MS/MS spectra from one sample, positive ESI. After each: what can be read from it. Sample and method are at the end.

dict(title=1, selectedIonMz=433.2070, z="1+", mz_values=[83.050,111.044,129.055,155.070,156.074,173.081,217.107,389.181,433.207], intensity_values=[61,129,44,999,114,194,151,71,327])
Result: [M+H]+ of C20H32O10; best candidate, uncertain: 1,4,7,14,17,20-hexaoxacyclohexacosane-8,13,21,26-tetrone, O=C1CCCCC(=O)OCCOCCOC(=O)CCCCC(=O)OCCOCCO1. It comes off at 3 s.
Assigned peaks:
83.050 C5H7O+
111.044 C6H7O2+
129.055 C6H9O3+
155.070 C8H11O3+
173.081 C8H13O4+
217.107 C10H17O5+
389.181 C18H29O9+
433.207 precursor
Ranked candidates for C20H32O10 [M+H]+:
1,4,7,14,17,20-hexaoxacyclohexacosane-8,13,21,26-tetrone, O=C1CCCCC(=O)OCCOCCOC(=O)CCCCC(=O)OCCOCCO1: 0.67
not listed: 0.33

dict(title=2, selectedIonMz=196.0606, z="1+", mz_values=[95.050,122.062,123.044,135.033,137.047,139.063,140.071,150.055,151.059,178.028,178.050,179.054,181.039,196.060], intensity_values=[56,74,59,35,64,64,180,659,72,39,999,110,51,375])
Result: [M+H]+ of C9H9NO4; best candidate, uncertain: 2-Hydroxy-7-methoxy-2H-1,4-benzoxazin-3(4H)-one, COc1ccc2c(c1)OC(O)C(=O)N2. It comes off at 3 s.
Assigned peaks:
95.050 C6H7O+
123.044 C7H7O2+
140.071 C7H10NO2+
150.055 C8H8NO2+
178.050 C9H8NO3+
196.060 precursor
Ranked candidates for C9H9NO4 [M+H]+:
2-Hydroxy-7-methoxy-2H-1,4-benzoxazin-3(4H)-one, COc1ccc2c(c1)OC(O)C(=O)N2: 0.55
not listed: 0.45

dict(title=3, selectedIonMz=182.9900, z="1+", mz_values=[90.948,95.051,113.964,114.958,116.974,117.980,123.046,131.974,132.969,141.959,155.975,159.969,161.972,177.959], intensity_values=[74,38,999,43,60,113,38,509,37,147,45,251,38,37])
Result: Reads as inorganic or metal-containing ion. It comes off at 3 s.

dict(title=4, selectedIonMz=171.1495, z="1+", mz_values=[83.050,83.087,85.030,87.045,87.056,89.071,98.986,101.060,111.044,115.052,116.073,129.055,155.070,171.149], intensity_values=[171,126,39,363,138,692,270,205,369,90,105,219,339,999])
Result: Ion formula probably C9H19N2O+. It comes off at 4 s.

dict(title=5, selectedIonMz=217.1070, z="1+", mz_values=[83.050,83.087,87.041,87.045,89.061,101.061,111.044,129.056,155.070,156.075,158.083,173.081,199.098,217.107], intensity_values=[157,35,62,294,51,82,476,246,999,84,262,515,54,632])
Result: Tentatively Lactone G (AA-DEG), O=C1CCCCC(=O)OCCOCCO1 or a related isomer (C10H16O5, [M+H]+). It comes off at 4 s.
Assigned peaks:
87.045 C4H7O2+
101.061 C5H9O2+
111.044 C6H7O2+
155.070 C8H11O3+
173.081 C8H13O4+
199.098 C10H15O4+
217.107 precursor
Ranked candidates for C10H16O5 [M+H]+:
Lactone G (AA-DEG), O=C1CCCCC(=O)OCCOCCO1: 0.36
not listed: 0.64

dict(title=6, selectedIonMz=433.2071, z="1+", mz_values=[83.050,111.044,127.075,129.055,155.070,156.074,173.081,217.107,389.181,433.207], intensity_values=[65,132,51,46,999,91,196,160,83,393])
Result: [M+H]+ of C20H32O10; best candidate, uncertain: 1,4,7,14,17,20-hexaoxacyclohexacosane-8,13,21,26-tetrone, O=C1CCCCC(=O)OCCOCCOC(=O)CCCCC(=O)OCCOCCO1. It comes off at 8 s.
Assigned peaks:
83.050 C5H7O+
111.044 C6H7O2+
127.075 C7H11O2+
129.055 C6H9O3+
155.070 C8H11O3+
173.081 C8H13O4+
217.107 C10H17O5+
389.181 C18H29O9+
433.207 precursor
Ranked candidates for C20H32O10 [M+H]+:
1,4,7,14,17,20-hexaoxacyclohexacosane-8,13,21,26-tetrone, O=C1CCCCC(=O)OCCOCCOC(=O)CCCCC(=O)OCCOCCO1: 0.67
not listed: 0.33

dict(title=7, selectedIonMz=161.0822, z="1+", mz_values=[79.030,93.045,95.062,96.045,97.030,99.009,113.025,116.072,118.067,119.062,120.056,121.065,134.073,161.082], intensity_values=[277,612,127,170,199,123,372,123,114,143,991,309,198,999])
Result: Ion formula C8H9N4+; adduct and structure open. A better scan would help confirm this. It comes off at 13 s.
Assigned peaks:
79.030 C4H3N2+
93.045 C5H5N2+
120.056 C6H6N3+
121.065 C6H7N3+•
161.082 precursor

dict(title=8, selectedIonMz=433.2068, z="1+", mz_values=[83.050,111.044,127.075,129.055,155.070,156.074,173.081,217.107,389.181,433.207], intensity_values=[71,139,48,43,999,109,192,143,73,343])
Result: [M+H]+ of C20H32O10; best candidate, uncertain: 1,4,7,14,17,20-hexaoxacyclohexacosane-8,13,21,26-tetrone, O=C1CCCCC(=O)OCCOCCOC(=O)CCCCC(=O)OCCOCCO1. Class: Carboxylic acids and derivatives. It comes off at 14 s.
Assigned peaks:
83.050 C5H7O+
111.044 C6H7O2+
127.075 C7H11O2+
129.055 C6H9O3+
155.070 C8H11O3+
173.081 C8H13O4+
217.107 C10H17O5+
389.181 C18H29O9+
433.207 precursor
Ranked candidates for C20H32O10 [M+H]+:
1,4,7,14,17,20-hexaoxacyclohexacosane-8,13,21,26-tetrone, O=C1CCCCC(=O)OCCOCCOC(=O)CCCCC(=O)OCCOCCO1: 0.67
not listed: 0.33

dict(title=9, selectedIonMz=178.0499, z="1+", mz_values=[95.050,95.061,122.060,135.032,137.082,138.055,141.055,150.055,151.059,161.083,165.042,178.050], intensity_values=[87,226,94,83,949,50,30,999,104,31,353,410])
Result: Ion formula probably C9H8NO3+. It comes off at 14 s.
Assigned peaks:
95.050 C6H7O+
122.060 C7H8NO+
150.055 C8H8NO2+
165.042 C8H7NO3+•
178.050 precursor
Ranked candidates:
5-Methoxyisatin, COc1ccc2c(c1)C(=O)C(=O)N2 as [M+H]+: 0.09
2-Hydroxy-7-methoxy-2H-1,4-benzoxazin-3(4H)-one, COc1ccc2c(c1)OC(O)C(=O)N2 as [M+H-H2O]+: 0.09
not listed: 0.82

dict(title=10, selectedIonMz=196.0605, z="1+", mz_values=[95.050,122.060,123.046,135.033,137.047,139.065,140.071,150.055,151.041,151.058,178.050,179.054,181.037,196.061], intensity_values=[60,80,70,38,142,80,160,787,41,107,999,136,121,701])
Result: [M+H]+ of C9H9NO4; best candidate, uncertain: 2-Hydroxy-7-methoxy-2H-1,4-benzoxazin-3(4H)-one, COc1ccc2c(c1)OC(O)C(=O)N2. It comes off at 14 s.
Assigned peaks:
95.050 C6H7O+
122.060 C7H8NO+
137.047 C7H7NO2+•
140.071 C7H10NO2+
150.055 C8H8NO2+
178.050 C9H8NO3+
181.037 C8H7NO4+•
196.061 precursor
Ranked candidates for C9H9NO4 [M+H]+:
2-Hydroxy-7-methoxy-2H-1,4-benzoxazin-3(4H)-one, COc1ccc2c(c1)OC(O)C(=O)N2: 0.53
not listed: 0.47

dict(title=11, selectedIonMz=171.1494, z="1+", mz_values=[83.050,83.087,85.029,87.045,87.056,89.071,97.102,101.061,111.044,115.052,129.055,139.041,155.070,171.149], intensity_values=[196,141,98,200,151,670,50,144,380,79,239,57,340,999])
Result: Ion formula probably C9H19N2O+. It comes off at 14 s.

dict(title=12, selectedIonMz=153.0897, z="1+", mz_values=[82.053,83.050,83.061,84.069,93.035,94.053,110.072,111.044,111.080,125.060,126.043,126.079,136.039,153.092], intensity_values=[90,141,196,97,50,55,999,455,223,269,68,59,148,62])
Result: Ion formula probably C9H13O2+. It comes off at 16 s.

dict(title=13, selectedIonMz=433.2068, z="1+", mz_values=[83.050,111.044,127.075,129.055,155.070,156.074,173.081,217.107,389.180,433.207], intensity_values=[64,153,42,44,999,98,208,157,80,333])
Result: [M+H]+ of C20H32O10; best candidate, uncertain: 1,4,7,14,17,20-hexaoxacyclohexacosane-8,13,21,26-tetrone, O=C1CCCCC(=O)OCCOCCOC(=O)CCCCC(=O)OCCOCCO1. Class: Carboxylic acids and derivatives. It comes off at 19 s.
Assigned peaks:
83.050 C5H7O+
111.044 C6H7O2+
127.075 C7H11O2+
129.055 C6H9O3+
155.070 C8H11O3+
173.081 C8H13O4+
217.107 C10H17O5+
389.180 C18H29O9+
433.207 precursor
Ranked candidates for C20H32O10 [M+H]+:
1,4,7,14,17,20-hexaoxacyclohexacosane-8,13,21,26-tetrone, O=C1CCCCC(=O)OCCOCCOC(=O)CCCCC(=O)OCCOCCO1: 0.67
not listed: 0.33

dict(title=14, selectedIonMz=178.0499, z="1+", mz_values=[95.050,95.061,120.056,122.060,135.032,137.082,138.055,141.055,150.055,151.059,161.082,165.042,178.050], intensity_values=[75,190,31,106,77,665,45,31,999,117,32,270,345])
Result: Ion formula probably C9H8NO3+. It comes off at 19 s.
Assigned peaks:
95.050 C6H7O+
122.060 C7H8NO+
150.055 C8H8NO2+
165.042 C8H7NO3+•
178.050 precursor
Ranked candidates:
5-Methoxyisatin, COc1ccc2c(c1)C(=O)C(=O)N2 as [M+H]+: 0.09
2-Hydroxy-7-methoxy-2H-1,4-benzoxazin-3(4H)-one, COc1ccc2c(c1)OC(O)C(=O)N2 as [M+H-H2O]+: 0.09
not listed: 0.82

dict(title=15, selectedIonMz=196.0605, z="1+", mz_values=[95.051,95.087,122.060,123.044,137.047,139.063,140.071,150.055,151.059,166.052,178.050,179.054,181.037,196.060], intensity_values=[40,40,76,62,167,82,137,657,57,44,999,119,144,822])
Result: [M+H]+ of C9H9NO4; best candidate, uncertain: 2-Hydroxy-7-methoxy-2H-1,4-benzoxazin-3(4H)-one, COc1ccc2c(c1)OC(O)C(=O)N2. It comes off at 20 s.
Assigned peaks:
122.060 C7H8NO+
123.044 C7H7O2+
137.047 C7H7NO2+•
140.071 C7H10NO2+
150.055 C8H8NO2+
178.050 C9H8NO3+
181.037 C8H7NO4+•
196.060 precursor
Ranked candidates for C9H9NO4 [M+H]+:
2-Hydroxy-7-methoxy-2H-1,4-benzoxazin-3(4H)-one, COc1ccc2c(c1)OC(O)C(=O)N2: 0.53
not listed: 0.47

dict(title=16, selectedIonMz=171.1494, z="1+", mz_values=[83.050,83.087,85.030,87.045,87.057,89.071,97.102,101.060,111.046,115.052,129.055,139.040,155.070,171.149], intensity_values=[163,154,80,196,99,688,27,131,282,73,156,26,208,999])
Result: Ion formula probably C9H19N2O+. It comes off at 20 s.

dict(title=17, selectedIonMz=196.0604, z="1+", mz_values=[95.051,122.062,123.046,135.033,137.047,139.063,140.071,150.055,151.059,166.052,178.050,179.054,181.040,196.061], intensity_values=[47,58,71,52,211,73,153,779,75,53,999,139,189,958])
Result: [M+H]+ of C9H9NO4; best candidate, uncertain: 2-Hydroxy-7-methoxy-2H-1,4-benzoxazin-3(4H)-one, COc1ccc2c(c1)OC(O)C(=O)N2. It comes off at 25 s.
Assigned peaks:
137.047 C7H7NO2+•
140.071 C7H10NO2+
150.055 C8H8NO2+
178.050 C9H8NO3+
196.061 precursor
Ranked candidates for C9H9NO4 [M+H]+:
2-Hydroxy-7-methoxy-2H-1,4-benzoxazin-3(4H)-one, COc1ccc2c(c1)OC(O)C(=O)N2: 0.53
not listed: 0.47

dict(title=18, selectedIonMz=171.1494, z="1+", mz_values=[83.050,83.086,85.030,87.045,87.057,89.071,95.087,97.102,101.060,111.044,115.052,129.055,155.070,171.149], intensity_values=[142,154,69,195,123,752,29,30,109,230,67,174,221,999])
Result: Ion formula probably C9H19N2O+. It comes off at 25 s.

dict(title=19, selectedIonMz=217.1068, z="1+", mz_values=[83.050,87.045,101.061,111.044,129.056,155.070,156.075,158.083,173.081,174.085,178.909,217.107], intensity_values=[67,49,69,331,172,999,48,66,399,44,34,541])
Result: Tentatively Lactone G (AA-DEG), O=C1CCCCC(=O)OCCOCCO1 or a related isomer (C10H16O5, [M+H]+). It comes off at 26 s.
Assigned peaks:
83.050 C5H7O+
87.045 C4H7O2+
101.061 C5H9O2+
111.044 C6H7O2+
155.070 C8H11O3+
173.081 C8H13O4+
217.107 precursor
Ranked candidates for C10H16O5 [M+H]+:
Lactone G (AA-DEG), O=C1CCCCC(=O)OCCOCCO1: 0.36
not listed: 0.64

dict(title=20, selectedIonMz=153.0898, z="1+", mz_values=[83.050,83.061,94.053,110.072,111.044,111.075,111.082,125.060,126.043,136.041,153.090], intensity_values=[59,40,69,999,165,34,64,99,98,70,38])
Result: C9H13O2+; most likely C9H12O2 as [M+H]+. No structure assigned. It comes off at 26 s.

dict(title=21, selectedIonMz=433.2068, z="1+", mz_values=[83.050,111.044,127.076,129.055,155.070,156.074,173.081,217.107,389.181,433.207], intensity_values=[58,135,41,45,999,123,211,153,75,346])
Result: [M+H]+ of C20H32O10; best candidate, uncertain: 1,4,7,14,17,20-hexaoxacyclohexacosane-8,13,21,26-tetrone, O=C1CCCCC(=O)OCCOCCOC(=O)CCCCC(=O)OCCOCCO1. Class: Carboxylic acids and derivatives. It comes off at 29 s.
Assigned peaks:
83.050 C5H7O+
111.044 C6H7O2+
127.076 C7H11O2+
129.055 C6H9O3+
155.070 C8H11O3+
173.081 C8H13O4+
217.107 C10H17O5+
389.181 C18H29O9+
433.207 precursor
Ranked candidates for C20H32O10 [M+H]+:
1,4,7,14,17,20-hexaoxacyclohexacosane-8,13,21,26-tetrone, O=C1CCCCC(=O)OCCOCCOC(=O)CCCCC(=O)OCCOCCO1: 0.67
not listed: 0.33

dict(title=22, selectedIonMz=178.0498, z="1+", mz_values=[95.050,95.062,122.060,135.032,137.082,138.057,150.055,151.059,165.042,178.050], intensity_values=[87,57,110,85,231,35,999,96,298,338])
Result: Ion formula probably C9H8NO3+. It comes off at 30 s.
Assigned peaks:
95.050 C6H7O+
122.060 C7H8NO+
150.055 C8H8NO2+
165.042 C8H7NO3+•
178.050 precursor
Ranked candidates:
5-Methoxyisatin, COc1ccc2c(c1)C(=O)C(=O)N2 as [M+H]+: 0.09
2-Hydroxy-7-methoxy-2H-1,4-benzoxazin-3(4H)-one, COc1ccc2c(c1)OC(O)C(=O)N2 as [M+H-H2O]+: 0.09
not listed: 0.82

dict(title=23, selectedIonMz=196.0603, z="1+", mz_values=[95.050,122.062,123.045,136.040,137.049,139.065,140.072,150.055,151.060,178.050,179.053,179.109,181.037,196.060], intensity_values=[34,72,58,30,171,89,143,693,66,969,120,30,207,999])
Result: C9H10NO4+; most likely C9H9NO4 as [M+H]+. No structure assigned. A better scan would help confirm this. It comes off at 30 s.
Assigned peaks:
150.055 C8H8NO2+
178.050 C9H8NO3+
181.037 C8H7NO4+•
196.060 precursor
Ranked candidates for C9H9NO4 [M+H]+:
2-Hydroxy-7-methoxy-2H-1,4-benzoxazin-3(4H)-one, COc1ccc2c(c1)OC(O)C(=O)N2: 0.31
not listed: 0.69

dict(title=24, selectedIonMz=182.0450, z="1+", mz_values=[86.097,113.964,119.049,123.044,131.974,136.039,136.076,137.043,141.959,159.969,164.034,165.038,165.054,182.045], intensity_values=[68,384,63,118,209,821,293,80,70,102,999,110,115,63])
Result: Likely DIBOA, O=C1C(O)Oc2ccccc2N1O (C8H7NO4, [M+H]+). It comes off at 32 s.
Assigned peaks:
123.044 C7H7O2+
136.039 C7H6NO2+
164.034 C8H6NO3+
182.045 precursor
Ranked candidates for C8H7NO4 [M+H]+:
DIBOA, O=C1C(O)Oc2ccccc2N1O: 0.73
O=C1Nc2ccc(O)cc2OC1O: 0.04
not listed: 0.23

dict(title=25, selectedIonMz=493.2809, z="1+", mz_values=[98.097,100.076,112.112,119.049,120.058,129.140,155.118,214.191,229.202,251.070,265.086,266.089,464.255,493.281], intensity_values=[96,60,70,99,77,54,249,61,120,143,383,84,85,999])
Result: Tentatively O=C1C2c3cc(ccc3OC2c2ccc(O)cc2)C2CC(O)=NCCCN1CCCCNCCCN2 or a related isomer (C28H36N4O4, [M+H]+). It comes off at 33 s.
Assigned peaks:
98.097 C6H12N+
100.076 C5H10NO+
112.112 C7H14N+
119.049 C8H7O+
120.058 C8H8O+•
155.118 C8H15N2O+
214.191 C11H24N3O+
229.202 C11H25N4O+
251.070 C16H11O3+
265.086 C17H13O3+
464.255 C27H34N3O4+
493.281 precursor
Ranked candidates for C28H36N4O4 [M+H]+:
O=C1C2c3cc(ccc3OC2c2ccc(O)cc2)C2CC(O)=NCCCN1CCCCNCCCN2: 0.35
O=C1CC2NCCCNCCCCN(CCCN1)C(=O)C=Cc1ccc(O)c(c1)Oc1ccc2cc1: 0.12
O=C1CC2NCCCNCCCCN(CCCN1)C(=O)C1c3c(cccc32)OC1c1ccc(O)cc1: 0.11
O=C1CC2NCCCCNCCCN(CCCN1)C(=O)C1c3cc2ccc3OC1c1ccc(O)cc1: 0.06
not listed: 0.36

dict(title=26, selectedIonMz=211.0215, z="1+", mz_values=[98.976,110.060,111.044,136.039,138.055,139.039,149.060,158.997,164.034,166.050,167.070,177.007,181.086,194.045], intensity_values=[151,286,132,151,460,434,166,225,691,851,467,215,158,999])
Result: Ion formula C7H8NaO6+; adduct and structure open. This ion alone may not settle the call. Some main peaks are unassigned, so the spectrum may be mixed. It comes off at 38 s.

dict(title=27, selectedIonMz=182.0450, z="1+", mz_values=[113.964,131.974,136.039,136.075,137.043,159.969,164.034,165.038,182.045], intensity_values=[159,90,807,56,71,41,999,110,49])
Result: Likely DIBOA, O=C1C(O)Oc2ccccc2N1O (C8H7NO4, [M+H]+). It comes off at 38 s.
Assigned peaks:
136.039 C7H6NO2+
164.034 C8H6NO3+
182.045 precursor
Ranked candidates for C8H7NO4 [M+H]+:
DIBOA, O=C1C(O)Oc2ccccc2N1O: 0.76
O=C1Nc2ccc(O)cc2OC1O: 0.04
not listed: 0.20

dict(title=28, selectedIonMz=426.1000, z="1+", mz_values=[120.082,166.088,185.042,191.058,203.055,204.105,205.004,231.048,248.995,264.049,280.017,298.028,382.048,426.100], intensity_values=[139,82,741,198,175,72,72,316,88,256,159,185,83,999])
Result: C16H21NNaO11+; most likely C16H21NO11 as [M+Na]+. No structure assigned. A better scan would help confirm this. It comes off at 38 s.
Assigned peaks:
185.042 C6H10NaO5+
191.058 C10H9NO3+•
203.055 C8H11O6+
231.048 C7H12NaO7+
264.049 C10H11NNaO6+
426.100 precursor
Ranked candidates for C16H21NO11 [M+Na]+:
COc1ccc2c(c1OC)OC(OC1OC(CO)C(O)C(O)C1O)C(=O)N2O: 0.38
COc1ccc2c(c1)OC(O)(C1(O)C(O)OC(CO)C(O)C1O)C(=O)N2OC: 0.04
COc1cc2c(cc1OC)N(O)C(=O)C(OC1OC(CO)C(O)C(O)C1O)O2 (in silico): 0.03
COc1c(CO)ccc2c1OC(OC1OC(CO)C(O)C(O)C1O)C(=O)N2O: 0.03
not listed: 0.52

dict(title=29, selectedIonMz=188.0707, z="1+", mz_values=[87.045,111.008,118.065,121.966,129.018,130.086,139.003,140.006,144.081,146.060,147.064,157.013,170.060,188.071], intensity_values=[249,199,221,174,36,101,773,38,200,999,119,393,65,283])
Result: Ion formula probably C11H10NO2+. It comes off at 39 s.

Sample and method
Species: Zea mays
Acquired on: Q-Exactive
This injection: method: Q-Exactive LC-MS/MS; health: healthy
Data set: 3D-Maize I
Repository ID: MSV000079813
